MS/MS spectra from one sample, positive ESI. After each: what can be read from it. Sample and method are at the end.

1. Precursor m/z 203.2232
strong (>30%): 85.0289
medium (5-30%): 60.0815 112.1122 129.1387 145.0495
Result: Composition C10H27N4+; not identified further. Some main peaks are unassigned, so the spectrum may be mixed. Elutes at 0.4 min.

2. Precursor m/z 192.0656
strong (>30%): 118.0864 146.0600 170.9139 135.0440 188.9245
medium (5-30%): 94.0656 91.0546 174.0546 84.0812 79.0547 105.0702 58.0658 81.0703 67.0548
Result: Best ion formula, uncertain: C10H10NO3+. Elutes at 0.5 min.

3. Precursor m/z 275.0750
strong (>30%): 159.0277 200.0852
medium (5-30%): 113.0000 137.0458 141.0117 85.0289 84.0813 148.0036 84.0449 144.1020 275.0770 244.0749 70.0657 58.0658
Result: Likely formula C10H12N4O4 ([M+Na]+, ion C10H12N4NaO4+). (p = 0.83). Elutes at 0.4 min.
Peaks: 58.0658 C3H8N+ | 70.0657 C4H8N+ | 84.0449 C4H6NO+ | 84.0813 C5H10N+ | 85.0289 C4H5O2+ | 137.0458 C5H5N4O+ | 159.0277 C5H4N4NaO+ | 275.0770 precursor
Structure candidates for C10H12N4O4 [M+Na]+, most likely first: Deoxyinosine, O=c1[nH]cnc2c1ncn2C1CC(O)C(CO)O1, p=0.13 | other, p=0.87

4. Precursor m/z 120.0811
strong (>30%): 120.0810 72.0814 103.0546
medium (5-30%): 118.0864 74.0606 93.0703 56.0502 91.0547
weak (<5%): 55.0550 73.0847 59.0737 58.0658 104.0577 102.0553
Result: Composition C8H10N+; not identified further. Elutes at 0.4 min.

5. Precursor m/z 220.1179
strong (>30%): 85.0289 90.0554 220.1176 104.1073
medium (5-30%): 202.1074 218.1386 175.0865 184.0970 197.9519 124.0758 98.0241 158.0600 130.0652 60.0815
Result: Tentatively pantothenic acid, CC(C)(CO)C(O)C(=O)NCCC(=O)O (C9H17NO5, [M+H]+). Class: Organooxygen compounds. (p = 0.65). Elutes at 0.4 min.
Peaks: 60.0815 C3H10N+ | 85.0289 C4H5O2+ | 90.0554 C3H8NO2+ | 98.0241 C4H4NO2+ | 104.1073 C5H14NO+ | 124.0758 C7H10NO+ | 130.0652 C9H8N+ | 184.0970 C9H14NO3+ | 202.1074 C9H16NO4+ | 220.1176 precursor
Structure candidates for C9H17NO5 [M+H]+, most likely first: pantothenic acid, CC(C)(CO)C(O)C(=O)NCCC(=O)O, p=0.65 | CC(C)(CO)C(O)C(=O)OCCC(N)=O, p=0.08 | 3-[(2,4-dihydroxy-4-methylpentanoyl)amino]propanoic acid, CC(C)(O)CC(O)C(=O)NCCC(=O)O, p=0.06 | 3-[(3,5-dihydroxy-3-methylpentanoyl)amino]propanoic acid, CC(O)(CCO)CC(=O)NCCC(=O)O, p=0.03 | other, p=0.18

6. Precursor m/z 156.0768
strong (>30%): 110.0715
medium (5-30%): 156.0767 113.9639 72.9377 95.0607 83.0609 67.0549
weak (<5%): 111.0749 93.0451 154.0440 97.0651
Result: [M+H]+ of C6H9N3O2, probably histidine, NC(Cc1c[nH]cn1)C(=O)O. Class: Carboxylic acids and derivatives. (p = 0.81). Elutes at 0.5 min.
Peaks: 67.0549 C5H7+ | 83.0609 C4H7N2+ from *Cc1c[nH]cn1 | 93.0451 C5H5N2+ | 95.0607 C5H7N2+ | 110.0715 C5H8N3+ histidine immonium | 156.0767 precursor
Structure candidates for C6H9N3O2 [M+H]+, most likely first: histidine, NC(Cc1c[nH]cn1)C(=O)O, p=0.81 | other, p=0.19

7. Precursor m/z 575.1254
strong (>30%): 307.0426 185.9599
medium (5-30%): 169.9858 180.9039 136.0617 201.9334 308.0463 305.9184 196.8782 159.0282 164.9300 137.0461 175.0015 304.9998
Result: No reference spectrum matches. Formula candidates: C16H29N6O13P2+ (score 0.41, explains 82%). By mass alone: 137.0461 C5H5N4O+. Elutes at 0.4 min.

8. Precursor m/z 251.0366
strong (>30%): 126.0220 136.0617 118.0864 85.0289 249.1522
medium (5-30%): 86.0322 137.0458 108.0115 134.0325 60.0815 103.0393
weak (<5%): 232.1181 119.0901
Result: Tentatively Taurine, NCCS(=O)(=O)O (C2H7NO3S, [2M+H]+). Another ion of the same compound would help confirm this. (p = 0.58). Elutes at 0.4 min.
Peaks: 60.0815 C3H10N+ | 85.0289 C4H5O2+ | 103.0393 C4H7O3+ | 108.0115 C2H6NO2S+ | 126.0220 C2H8NO3S+ | 136.0617 C4H10NO4+ | 137.0458 C4H9O5+

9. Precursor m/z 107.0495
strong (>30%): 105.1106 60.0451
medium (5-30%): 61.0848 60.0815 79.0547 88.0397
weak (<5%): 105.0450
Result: Best ion formula, uncertain: C7H7O+. Possibly formed in the source. Some main peaks are unassigned, so the spectrum may be mixed. Elutes at 0.4 min.

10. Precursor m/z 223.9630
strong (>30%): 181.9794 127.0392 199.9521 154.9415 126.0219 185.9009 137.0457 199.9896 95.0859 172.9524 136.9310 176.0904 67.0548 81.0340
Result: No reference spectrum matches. No confident formula. Elutes at 0.4 min.

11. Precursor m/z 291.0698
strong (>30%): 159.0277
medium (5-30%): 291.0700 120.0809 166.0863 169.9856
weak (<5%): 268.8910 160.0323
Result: [M+Na]+ of C10H12N4O5, probably Inosine, O=c1nc[nH]c2c1ncn2C1OC(CO)C(O)C1O. (p = 0.79). Elutes at 0.5 min.
Peaks: 120.0809 C8H10N+ | 159.0277 C5H4N4NaO+ | 166.0863 C9H12NO2+ | 291.0700 precursor
Structure candidates for C10H12N4O5 [M+Na]+, most likely first: Inosine, O=c1nc[nH]c2c1ncn2C1OC(CO)C(O)C1O, p=0.79 | other, p=0.21

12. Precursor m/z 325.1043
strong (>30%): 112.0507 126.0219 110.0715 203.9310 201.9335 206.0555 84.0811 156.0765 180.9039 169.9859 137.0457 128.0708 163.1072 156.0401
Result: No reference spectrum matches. No confident formula. By mass alone: 112.0507 C4H6N3O+, 110.0715 C5H8N3+, 84.0811 C5H10N+. Elutes at 0.4 min.

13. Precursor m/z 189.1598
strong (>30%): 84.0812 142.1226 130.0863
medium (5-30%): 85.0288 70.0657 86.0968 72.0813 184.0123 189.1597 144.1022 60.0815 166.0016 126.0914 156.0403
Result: Best ion formula, uncertain: C9H21N2O2+. (p = 0.73). Elutes at 0.4 min.
Peaks: 60.0815 C3H10N+ | 70.0657 C4H8N+ | 72.0813 C4H10N+ | 84.0812 C5H10N+ | 85.0288 C4H5O2+ | 86.0968 C5H12N+ | 126.0914 C7H12NO+ | 130.0863 C6H12NO2+ | 142.1226 C8H16NO+ | 144.1022 C7H14NO2+ | 189.1597 precursor

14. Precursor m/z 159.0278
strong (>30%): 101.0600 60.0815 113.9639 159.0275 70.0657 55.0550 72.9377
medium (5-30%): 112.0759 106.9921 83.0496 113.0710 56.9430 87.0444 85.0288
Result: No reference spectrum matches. No confident formula. Neutral losses: C2H2O3 to 85.0288. By mass alone: 87.0444 C4H7O2+, 85.0288 C4H5O2+, 83.0496 C5H7O+, 55.0550 C4H7+. Elutes at 0.4 min.

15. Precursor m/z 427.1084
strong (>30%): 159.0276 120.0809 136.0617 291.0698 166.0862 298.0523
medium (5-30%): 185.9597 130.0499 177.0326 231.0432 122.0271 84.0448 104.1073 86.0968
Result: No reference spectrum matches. No confident formula. By mass alone: 130.0499 C5H8NO3+, 120.0809 C8H10N+, 104.1073 C5H14NO+, 86.0968 C5H12N+, 84.0448 C4H6NO+. Elutes at 0.4 min.

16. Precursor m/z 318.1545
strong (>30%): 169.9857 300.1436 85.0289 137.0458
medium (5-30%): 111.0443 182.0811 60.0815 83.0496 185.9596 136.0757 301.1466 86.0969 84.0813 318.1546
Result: Tentatively the lipid CAR 7:2;O3 (C14H23NO7, [M+H]+). (p = 0.58). Elutes at 0.4 min.
Peaks: 60.0815 C3H10N+ | 83.0496 C5H7O+ | 84.0813 C5H10N+ | 85.0289 C4H5O2+ | 86.0969 C5H12N+ | 111.0443 C6H7O2+ | 136.0757 C8H10NO+ | 137.0458 C4H9O5+ | 182.0811 C9H12NO3+ | 318.1546 precursor

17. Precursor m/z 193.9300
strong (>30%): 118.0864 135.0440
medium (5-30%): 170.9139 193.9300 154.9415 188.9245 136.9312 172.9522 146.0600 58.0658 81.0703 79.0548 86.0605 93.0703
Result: Likely iron adduct ion: FeC3H5NO3Cl+. A better scan would help confirm this. (p = 0.80). Elutes at 0.4 min.

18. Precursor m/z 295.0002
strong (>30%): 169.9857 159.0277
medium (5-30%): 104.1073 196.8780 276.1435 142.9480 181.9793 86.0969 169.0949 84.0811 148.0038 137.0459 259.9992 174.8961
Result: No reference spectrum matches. No confident formula. By mass alone: 86.0969 C5H12N+, 84.0811 C5H10N+. Elutes at 0.4 min.

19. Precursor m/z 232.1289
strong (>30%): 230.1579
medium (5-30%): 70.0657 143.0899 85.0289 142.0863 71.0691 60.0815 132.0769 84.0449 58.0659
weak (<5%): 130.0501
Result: Best ion formula, uncertain: C9H18N3O4+. The call may need more than this one scan. Elutes at 0.4 min.

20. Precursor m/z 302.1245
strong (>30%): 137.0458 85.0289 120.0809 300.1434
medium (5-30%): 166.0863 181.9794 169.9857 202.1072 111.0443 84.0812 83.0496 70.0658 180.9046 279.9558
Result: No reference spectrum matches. No confident formula. By mass alone: 120.0809 C8H10N+, 111.0443 C6H7O2+, 85.0289 C4H5O2+, 84.0812 C5H10N+, 83.0496 C5H7O+, 70.0658 C4H8N+. Elutes at 0.4 min.

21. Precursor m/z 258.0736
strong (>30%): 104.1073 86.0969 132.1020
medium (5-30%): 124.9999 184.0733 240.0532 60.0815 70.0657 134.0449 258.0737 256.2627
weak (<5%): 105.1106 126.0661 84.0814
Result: Tentatively pantothenic acid, CC(C)(CO)C(O)C(=O)NCCC(=O)O (C9H17NO5, [M+K]+). Another ion of the same compound would help confirm this. (p = 0.61). Elutes at 0.4 min.
Peaks: 60.0815 C3H10N+ | 70.0657 C4H8N+ | 84.0814 C5H10N+ | 86.0969 C5H12N+ | 104.1073 C5H14NO+ | 124.9999 C4H6KO2+ | 132.1020 C6H14NO2+ | 134.0449 C4H8NO4+ | 184.0733 C7H15KNO2+ | 258.0737 precursor

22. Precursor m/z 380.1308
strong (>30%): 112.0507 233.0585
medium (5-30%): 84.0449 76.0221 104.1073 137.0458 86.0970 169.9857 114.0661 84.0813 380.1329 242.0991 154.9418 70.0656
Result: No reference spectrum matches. Formula candidates: C14H18N7O6+ (score 0.11, explains 74%). By mass alone: 114.0661 C4H8N3O+, 112.0507 C4H6N3O+, 104.1073 C5H14NO+, 86.0970 C5H12N+, 84.0813 C5H10N+, 84.0449 C4H6NO+, 70.0656 C4H8N+. Elutes at 0.4 min.

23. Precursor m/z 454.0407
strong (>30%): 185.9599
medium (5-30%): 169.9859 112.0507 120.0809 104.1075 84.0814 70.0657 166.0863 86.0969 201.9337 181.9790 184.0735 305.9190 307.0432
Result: Likely inorganic or metal-containing ion. A better scan would help confirm this. (p = 0.78). Elutes at 0.4 min.

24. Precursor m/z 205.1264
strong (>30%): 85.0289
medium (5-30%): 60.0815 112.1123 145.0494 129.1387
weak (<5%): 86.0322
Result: [M]+ of C9H18NO4; a weak lead is Acetylcarnitine, CC(=O)OC(CC(=O)O)C[N+](C)(C)C or something close to it. What was isolated is the M+1 isotope of that ion. (p = 0.65). Elutes at 0.4 min.

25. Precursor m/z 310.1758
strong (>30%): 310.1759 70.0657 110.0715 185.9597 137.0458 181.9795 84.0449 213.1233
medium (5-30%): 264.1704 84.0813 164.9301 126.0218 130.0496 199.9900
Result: [M+H]+ of C15H23N3O4; a weak lead is Pro-Pro-Pro, O=C(O)C1CCCN1C(=O)C1CCCN1C(=O)C1CCCN1 or something close to it. (p = 0.56). Elutes at 0.4 min.
Peaks: 70.0657 C4H8N+ | 84.0449 C4H6NO+ | 84.0813 C5H10N+ | 110.0715 C5H8N3+ | 130.0496 C5H8NO3+ | 213.1233 C10H17N2O3+ | 264.1704 C14H22N3O2+ | 310.1759 precursor
Structure candidates for C15H23N3O4 [M+H]+, most likely first: Pro-Pro-Pro, O=C(O)C1CCCN1C(=O)C1CCCN1C(=O)C1CCCN1, p=0.56 | other, p=0.44

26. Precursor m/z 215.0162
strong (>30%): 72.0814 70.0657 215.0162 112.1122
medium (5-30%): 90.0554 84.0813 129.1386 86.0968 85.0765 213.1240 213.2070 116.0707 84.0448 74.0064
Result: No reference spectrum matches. No confident formula. Elutes at 0.4 min.

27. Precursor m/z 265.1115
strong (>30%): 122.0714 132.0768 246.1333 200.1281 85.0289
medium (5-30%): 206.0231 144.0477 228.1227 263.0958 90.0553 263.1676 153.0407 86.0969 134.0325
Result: Composition C12H17N4OS+; not identified further. Some main peaks are unassigned, so the spectrum may be mixed. Elutes at 0.5 min.

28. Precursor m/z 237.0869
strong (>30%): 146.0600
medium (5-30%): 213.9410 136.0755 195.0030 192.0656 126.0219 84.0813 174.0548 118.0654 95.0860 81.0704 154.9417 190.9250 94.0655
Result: Tentatively Formylkynurenine, NC(CC(=O)c1ccccc1NC=O)C(=O)O (C11H12N2O4, [M+H]+). (p = 0.53). Elutes at 0.4 min.
Peaks: 81.0704 C6H9+ | 84.0813 C5H10N+ | 94.0655 C6H8N+ | 95.0860 C7H11+ | 118.0654 C8H8N+ | 136.0755 C8H10NO+ | 146.0600 C9H8NO+ | 174.0548 C10H8NO2+ | 192.0656 C10H10NO3+
Structure candidates for C11H12N2O4 [M+H]+, most likely first: Formylkynurenine, NC(CC(=O)c1ccccc1NC=O)C(=O)O, p=0.53 | other, p=0.47

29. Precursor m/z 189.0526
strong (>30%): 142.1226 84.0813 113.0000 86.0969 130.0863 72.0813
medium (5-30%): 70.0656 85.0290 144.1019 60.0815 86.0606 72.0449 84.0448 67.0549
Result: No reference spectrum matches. No confident formula. By mass alone: 86.0606 C4H8NO+, 85.0290 C4H5O2+, 84.0813 C5H10N+, 84.0448 C4H6NO+, 72.0813 C4H10N+, 72.0449 C3H6NO+, 70.0656 C4H8N+, 67.0549 C5H7+, 60.0815 C3H10N+. Elutes at 0.5 min.

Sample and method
Source: Mus musculus
Mass spectrometer: Q Exactive
Latitude and longitude as deposited: 35.19 N, 97.44 W
Extract: methanol-water (1:1)
Method: C8 column, positive mode, Q Exactive
Material: heart slices
Title: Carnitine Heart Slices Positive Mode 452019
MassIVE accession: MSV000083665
